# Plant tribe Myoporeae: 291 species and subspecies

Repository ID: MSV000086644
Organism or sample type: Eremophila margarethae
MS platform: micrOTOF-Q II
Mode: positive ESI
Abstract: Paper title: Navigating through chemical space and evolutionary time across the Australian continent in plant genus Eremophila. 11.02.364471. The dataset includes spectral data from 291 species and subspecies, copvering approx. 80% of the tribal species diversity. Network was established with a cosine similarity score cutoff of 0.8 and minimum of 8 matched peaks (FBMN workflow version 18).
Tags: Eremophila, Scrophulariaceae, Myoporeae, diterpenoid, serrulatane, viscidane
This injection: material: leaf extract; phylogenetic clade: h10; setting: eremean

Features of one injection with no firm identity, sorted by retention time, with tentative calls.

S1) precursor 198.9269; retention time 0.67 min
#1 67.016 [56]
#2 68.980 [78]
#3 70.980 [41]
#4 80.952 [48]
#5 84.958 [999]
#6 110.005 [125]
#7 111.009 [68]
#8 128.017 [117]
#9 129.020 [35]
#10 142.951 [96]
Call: Likely inorganic or metal-containing ion.

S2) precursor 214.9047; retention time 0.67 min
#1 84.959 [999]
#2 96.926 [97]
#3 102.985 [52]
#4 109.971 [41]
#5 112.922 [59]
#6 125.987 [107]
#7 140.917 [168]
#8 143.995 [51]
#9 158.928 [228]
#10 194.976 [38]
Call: Likely inorganic or metal-containing ion.

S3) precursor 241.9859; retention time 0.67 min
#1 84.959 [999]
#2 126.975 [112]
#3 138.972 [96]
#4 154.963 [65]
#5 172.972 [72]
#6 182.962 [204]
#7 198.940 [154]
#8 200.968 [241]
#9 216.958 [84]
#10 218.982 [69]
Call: Likely inorganic or metal-containing ion.

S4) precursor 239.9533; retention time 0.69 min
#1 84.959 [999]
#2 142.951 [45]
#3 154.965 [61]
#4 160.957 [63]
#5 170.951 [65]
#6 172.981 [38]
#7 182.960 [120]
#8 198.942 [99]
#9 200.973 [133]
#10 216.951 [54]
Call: Likely inorganic or metal-containing ion.

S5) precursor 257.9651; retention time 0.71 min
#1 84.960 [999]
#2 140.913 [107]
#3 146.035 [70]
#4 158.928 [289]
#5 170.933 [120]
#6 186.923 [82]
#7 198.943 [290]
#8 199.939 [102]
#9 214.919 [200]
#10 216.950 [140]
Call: Likely inorganic or metal-containing ion.

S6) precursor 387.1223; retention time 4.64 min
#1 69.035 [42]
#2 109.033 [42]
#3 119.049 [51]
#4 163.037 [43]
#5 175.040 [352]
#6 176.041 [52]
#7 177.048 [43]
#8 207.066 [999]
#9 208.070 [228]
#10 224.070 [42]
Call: Likely formula C15H24O10 ([M+Na]+, ion C15H24NaO10+). This ion alone may not settle the call.
Fragment ions: 69.035 C4H5O+ | 119.049 C8H7O+ | 175.040 C10H7O3+ | 207.066 C11H11O4+ (C4H13NaO6 lost)

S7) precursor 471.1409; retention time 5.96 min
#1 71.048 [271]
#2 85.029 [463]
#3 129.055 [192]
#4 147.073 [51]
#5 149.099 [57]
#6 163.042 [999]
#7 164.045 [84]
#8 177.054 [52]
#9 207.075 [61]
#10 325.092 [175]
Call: Likely metal adduct ion.

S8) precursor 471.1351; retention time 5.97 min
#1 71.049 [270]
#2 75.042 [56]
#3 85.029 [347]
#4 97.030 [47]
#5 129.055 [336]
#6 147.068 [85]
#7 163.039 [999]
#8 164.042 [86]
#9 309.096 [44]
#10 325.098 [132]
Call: Likely metal adduct ion.

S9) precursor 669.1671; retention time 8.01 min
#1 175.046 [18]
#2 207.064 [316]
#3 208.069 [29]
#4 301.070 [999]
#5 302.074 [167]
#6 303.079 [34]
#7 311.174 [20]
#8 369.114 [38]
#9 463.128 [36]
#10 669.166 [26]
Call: Tentative composition C29H33O18+.
Fragment ions: 207.064 C11H11O4+ | 301.070 C16H13O6+ | 669.166 C29H33O18+ (precursor)

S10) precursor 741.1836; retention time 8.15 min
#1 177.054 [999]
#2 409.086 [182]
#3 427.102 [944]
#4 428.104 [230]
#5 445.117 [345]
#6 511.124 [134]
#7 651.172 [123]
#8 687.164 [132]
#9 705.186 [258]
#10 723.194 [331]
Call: Tentative composition C32H37O20+.
Fragment ions: 177.054 C10H9O3+ | 409.086 C11H21O16+ | 427.102 C22H19O9+

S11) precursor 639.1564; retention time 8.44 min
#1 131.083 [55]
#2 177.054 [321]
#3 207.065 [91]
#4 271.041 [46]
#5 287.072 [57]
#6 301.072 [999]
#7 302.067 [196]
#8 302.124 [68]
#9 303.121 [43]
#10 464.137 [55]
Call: Tentative composition C28H31O17+. This scan alone may not settle the call.
Fragment ions: 177.054 C10H9O3+ | 207.065 C11H11O4+ | 287.072 C19H11O3+ | 301.072 C16H13O6+ | 303.121 C17H19O5+
Structure candidates for C28H30O17 [M+H]+, most likely first: COc1cc(-c2cc(=O)c3c(O)cc(OC4OC(CO)C(O)C(O)C4OC4OC(C(=O)O)C(O)C(O)C4O)cc3o2)ccc1O, p=0.13 | none of these, p=0.87

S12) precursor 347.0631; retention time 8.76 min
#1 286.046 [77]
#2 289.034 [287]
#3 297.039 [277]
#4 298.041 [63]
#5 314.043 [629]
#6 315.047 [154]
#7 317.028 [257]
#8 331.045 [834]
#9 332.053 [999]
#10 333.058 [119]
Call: Likely metal adduct ion. This scan alone may not settle the call.

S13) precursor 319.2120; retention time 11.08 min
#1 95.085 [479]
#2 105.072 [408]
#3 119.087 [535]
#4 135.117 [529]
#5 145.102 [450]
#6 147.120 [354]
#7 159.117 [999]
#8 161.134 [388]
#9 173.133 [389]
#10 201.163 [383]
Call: Tentative composition C16H31O6+. The call may need more than this one scan.
Fragment ions: 95.085 C7H11+ | 119.087 C9H11+ | 135.117 C10H15+ (C6H16O6 lost) | 145.102 C11H13+ (C5H18O6 lost) | 161.134 C12H17+ (C4H14O6 lost) | 173.133 C13H17+ (C3H14O6 lost) | 201.163 C15H21+ (CH10O6 lost)

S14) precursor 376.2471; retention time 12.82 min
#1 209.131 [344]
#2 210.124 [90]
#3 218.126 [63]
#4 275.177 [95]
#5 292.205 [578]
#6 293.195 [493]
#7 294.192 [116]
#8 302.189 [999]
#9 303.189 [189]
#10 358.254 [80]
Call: Tentative composition C22H34NO4+. This scan alone may not settle the call.

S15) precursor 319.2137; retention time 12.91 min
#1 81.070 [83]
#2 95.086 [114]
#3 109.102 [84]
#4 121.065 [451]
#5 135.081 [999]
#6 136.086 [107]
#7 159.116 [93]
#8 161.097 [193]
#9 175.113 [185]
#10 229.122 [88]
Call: Tentative composition C16H31O6+. The call may need more than this one scan.
Fragment ions: 81.070 C6H9+ | 95.086 C7H11+ | 109.102 C8H13+ | 121.065 C8H9O+ (C8H22O5 lost) | 135.081 C9H11O+ (C7H20O5 lost) | 161.097 C11H13O+ (C5H18O5 lost) | 175.113 C12H15O+ (C4H16O5 lost)

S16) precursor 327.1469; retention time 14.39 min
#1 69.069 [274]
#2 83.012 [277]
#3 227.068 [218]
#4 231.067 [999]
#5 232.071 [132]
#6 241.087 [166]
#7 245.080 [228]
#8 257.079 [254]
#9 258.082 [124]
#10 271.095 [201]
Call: Likely metal adduct ion.

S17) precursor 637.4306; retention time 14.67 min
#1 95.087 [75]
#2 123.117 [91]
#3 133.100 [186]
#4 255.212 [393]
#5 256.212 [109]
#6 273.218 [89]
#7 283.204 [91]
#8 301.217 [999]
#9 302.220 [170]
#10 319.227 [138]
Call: Tentative composition C36H61O9+. This scan alone may not settle the call.
Fragment ions: 95.087 C7H11+ | 123.117 C9H15+ | 133.100 C10H13+ | 255.212 C19H27+ | 273.218 C19H29O+ | 283.204 C20H27O+ | 301.217 C20H29O2+ | 319.227 C20H31O3+

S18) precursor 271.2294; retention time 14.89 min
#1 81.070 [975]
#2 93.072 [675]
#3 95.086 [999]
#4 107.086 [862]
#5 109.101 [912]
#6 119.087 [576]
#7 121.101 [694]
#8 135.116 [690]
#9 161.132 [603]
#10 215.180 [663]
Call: Tentative composition C16H31O3+.
Fragment ions: 81.070 C6H9+ (C10H22O3 lost) | 95.086 C7H11+ (C9H20O3 lost) | 107.086 C8H11+ (C8H20O3 lost) | 109.101 C8H13+ (C8H18O3 lost) | 119.087 C9H11+ (C7H20O3 lost) | 135.116 C10H15+ (C6H16O3 lost)

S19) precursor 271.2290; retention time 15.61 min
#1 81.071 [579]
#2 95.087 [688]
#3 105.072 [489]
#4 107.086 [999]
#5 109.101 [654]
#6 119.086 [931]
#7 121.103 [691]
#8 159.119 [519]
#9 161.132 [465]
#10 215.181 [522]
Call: Tentative composition C16H31O3+.
Fragment ions: 81.071 C6H9+ (C10H22O3 lost) | 95.087 C7H11+ (C9H20O3 lost) | 107.086 C8H11+ (C8H20O3 lost) | 109.101 C8H13+ (C8H18O3 lost) | 119.086 C9H11+ (C7H20O3 lost)

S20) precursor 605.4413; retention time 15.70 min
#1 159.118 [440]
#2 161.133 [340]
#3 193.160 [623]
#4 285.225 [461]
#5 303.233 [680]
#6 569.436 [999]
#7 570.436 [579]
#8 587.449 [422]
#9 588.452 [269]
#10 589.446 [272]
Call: Tentative composition C36H61O7+.

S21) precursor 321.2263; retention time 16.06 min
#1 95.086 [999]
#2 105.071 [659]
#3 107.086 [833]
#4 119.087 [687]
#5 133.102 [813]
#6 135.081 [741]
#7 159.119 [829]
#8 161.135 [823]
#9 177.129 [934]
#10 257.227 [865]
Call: Tentative composition C16H33O6+. The call may need more than this one scan.
Fragment ions: 95.086 C7H11+ | 105.071 C8H9+ | 107.086 C8H11+ | 119.087 C9H11+ | 133.102 C10H13+ (C6H20O6 lost) | 135.081 C9H11O+ (C7H22O5 lost)

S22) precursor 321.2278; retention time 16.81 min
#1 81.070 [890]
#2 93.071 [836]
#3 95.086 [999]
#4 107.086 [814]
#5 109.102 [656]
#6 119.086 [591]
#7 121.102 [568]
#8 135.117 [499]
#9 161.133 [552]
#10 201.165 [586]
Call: Likely formula C16H32O6 ([M+H]+, ion C16H33O6+). This scan alone may not settle the call.
Fragment ions: 81.070 C6H9+ | 93.071 C7H9+ | 95.086 C7H11+ | 107.086 C8H11+ | 109.102 C8H13+ | 119.086 C9H11+ | 135.117 C10H15+ (C6H18O6 lost) | 161.133 C12H17+ (C4H16O6 lost) | 201.165 C15H21+ (CH12O6 lost)

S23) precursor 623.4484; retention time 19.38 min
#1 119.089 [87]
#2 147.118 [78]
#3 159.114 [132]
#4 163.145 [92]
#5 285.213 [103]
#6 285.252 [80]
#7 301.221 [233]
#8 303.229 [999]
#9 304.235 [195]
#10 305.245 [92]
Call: Tentative composition C36H63O8+. This scan alone may not settle the call.
Fragment ions: 147.118 C11H15+ | 303.229 C20H31O2+ | 305.245 C20H33O2+
Structure candidates for C36H62O8 [M+H]+, most likely first: CCCCCCCCCCCC(=O)OC1CCC(C)(OC(C)=O)C2OC(CC1(C)O)C1C2C(C(C)C)CCC1(C)OC(C)=O, p=0.14 | none of these, p=0.86

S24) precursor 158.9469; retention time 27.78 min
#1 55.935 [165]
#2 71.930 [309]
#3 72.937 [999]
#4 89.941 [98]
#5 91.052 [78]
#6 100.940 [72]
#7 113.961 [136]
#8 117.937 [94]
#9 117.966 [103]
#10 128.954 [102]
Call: Likely inorganic or metal-containing ion.

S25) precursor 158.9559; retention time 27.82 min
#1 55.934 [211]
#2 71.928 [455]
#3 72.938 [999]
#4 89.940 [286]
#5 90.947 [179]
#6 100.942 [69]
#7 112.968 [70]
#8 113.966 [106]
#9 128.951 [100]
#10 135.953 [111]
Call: Likely inorganic or metal-containing ion.

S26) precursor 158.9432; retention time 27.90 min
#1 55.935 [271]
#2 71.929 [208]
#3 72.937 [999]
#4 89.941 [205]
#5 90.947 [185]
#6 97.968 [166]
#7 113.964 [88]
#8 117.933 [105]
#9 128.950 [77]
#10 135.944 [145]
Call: Likely inorganic or metal-containing ion.
